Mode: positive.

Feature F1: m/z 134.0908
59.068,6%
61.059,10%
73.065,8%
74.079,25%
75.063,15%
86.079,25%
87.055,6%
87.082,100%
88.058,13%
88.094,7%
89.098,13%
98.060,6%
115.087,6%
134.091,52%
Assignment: No formula scored well. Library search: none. Retention time: 83 s. Energy setting: 40.

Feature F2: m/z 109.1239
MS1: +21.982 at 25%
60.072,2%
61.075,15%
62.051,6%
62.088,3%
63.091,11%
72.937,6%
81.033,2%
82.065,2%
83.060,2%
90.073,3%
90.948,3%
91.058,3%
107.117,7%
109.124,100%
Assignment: No formula scored well. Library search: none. Retention time: 85 s. Energy setting: 40.

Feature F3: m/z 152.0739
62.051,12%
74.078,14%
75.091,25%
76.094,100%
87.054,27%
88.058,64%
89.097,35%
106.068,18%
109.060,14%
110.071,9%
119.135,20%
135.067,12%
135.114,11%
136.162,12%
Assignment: Precursor loses CH2O2 + H2O to 88.058. No formula scored well. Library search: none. The spectrum may be mixed. Retention time: 79 s. Energy setting: 40.

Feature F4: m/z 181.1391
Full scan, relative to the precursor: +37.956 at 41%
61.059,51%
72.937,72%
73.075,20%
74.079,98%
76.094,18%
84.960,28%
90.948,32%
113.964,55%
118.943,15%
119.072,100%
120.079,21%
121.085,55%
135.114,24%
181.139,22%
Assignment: No formula scored well. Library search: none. Retention time: 80 s. Energy setting: 40.

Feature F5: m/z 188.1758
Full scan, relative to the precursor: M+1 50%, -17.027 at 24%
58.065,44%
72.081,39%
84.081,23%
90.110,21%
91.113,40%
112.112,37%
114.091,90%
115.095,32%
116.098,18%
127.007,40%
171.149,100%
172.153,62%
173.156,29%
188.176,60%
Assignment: Precursor loses NH3 to 171.149. Fragments with one fitting formula: 171.149 C9H19N2O+, 114.091 C6H12NO+, 112.112 C7H14N+, 84.081 C5H10N+, 72.081 C4H10N+, 58.065 C3H8N+. No formula scored well. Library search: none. Retention time: 80 s. Energy setting: 40.

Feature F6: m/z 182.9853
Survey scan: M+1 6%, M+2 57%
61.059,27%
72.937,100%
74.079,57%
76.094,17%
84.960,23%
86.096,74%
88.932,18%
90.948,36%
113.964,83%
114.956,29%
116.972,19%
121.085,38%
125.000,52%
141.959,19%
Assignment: No formula scored well. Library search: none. Retention time: 79 s. Energy setting: 40.

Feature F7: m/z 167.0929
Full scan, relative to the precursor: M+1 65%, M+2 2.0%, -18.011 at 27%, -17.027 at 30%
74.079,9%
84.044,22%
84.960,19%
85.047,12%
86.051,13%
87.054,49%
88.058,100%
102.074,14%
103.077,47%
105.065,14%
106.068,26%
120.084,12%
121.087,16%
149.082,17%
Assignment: Precursor loses H2O to 149.082, CH2O2 to 121.087, CH2O2 + H2O to 103.077. Fragments with one fitting formula: 149.082 C7H9N4+, 84.044 C4H6NO+. No formula scored well. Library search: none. Retention time: 81 s. Energy setting: 40.

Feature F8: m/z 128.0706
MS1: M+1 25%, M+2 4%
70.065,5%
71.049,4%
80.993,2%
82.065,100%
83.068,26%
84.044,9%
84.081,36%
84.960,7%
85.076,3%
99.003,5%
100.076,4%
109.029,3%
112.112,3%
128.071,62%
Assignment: Precursor loses CO2 to 84.081, CH2O2 to 82.065. Fragments with one fitting formula: 84.081 C5H10N+, 84.044 C4H6NO+, 82.065 C5H8N+, 70.065 C4H8N+. No formula scored well. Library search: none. Retention time: 80 s. Energy setting: 40.

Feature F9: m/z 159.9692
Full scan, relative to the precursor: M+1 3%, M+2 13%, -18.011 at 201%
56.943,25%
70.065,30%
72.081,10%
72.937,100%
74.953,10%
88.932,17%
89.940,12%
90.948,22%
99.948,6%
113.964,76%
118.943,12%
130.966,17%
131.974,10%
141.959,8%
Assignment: Likely inorganic or metal-containing ion. Estimated probability 0.80. Retention time: 79 s. Energy setting: 40.

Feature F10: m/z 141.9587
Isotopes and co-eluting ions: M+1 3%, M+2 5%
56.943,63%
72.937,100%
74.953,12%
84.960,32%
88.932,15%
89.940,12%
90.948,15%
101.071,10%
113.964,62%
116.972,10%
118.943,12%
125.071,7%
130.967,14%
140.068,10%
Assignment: Likely inorganic or metal-containing ion. Estimated probability 0.80. Retention time: 87 s. Energy setting: 40.

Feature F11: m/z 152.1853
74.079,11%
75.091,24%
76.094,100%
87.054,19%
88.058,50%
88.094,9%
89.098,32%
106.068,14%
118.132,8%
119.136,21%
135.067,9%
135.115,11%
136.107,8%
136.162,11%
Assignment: No formula scored well. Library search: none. The spectrum may be mixed. Retention time: 84 s. Energy setting: 40.

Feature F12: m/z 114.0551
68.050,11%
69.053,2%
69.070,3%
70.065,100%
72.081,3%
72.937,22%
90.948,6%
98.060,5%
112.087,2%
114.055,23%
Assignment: Precursor loses CO2 to 70.065. Fragments with one fitting formula: 70.065 C4H8N+, 68.050 C4H6N+. No formula scored well. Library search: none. The spectrum may be mixed. Retention time: 81 s. Energy setting: 40.

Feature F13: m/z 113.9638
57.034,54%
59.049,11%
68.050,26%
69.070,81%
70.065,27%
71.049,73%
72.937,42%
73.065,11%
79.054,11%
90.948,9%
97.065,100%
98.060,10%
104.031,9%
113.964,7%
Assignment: No formula scored well. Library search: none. The spectrum may be mixed. Retention time: 86 s. Energy setting: 40.

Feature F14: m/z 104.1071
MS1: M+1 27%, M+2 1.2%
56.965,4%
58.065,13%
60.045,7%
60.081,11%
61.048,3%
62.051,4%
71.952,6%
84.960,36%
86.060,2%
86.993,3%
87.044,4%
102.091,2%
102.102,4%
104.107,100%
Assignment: Precursor loses C2H6O to 58.065. Fragments with one fitting formula: 102.091 C5H12NO+, 60.081 C3H10N+, 60.045 C2H6NO+, 58.065 C3H8N+. No formula scored well. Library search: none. Retention time: 87 s. Energy setting: 40.

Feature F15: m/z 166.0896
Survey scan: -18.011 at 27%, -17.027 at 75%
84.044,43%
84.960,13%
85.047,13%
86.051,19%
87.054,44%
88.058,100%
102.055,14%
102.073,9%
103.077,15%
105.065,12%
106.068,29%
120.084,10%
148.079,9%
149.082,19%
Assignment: Precursor loses C2H4O2 to 106.068. No formula scored well. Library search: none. Retention time: 82 s. Energy setting: 40.

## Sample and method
Organism or sample type: Caenorhabditis elegans
Treatment: heat shock
Method: positive mode
Extract: Unfractionated
Title: Heatshock response of C. elegans using IROA (II)
Accession: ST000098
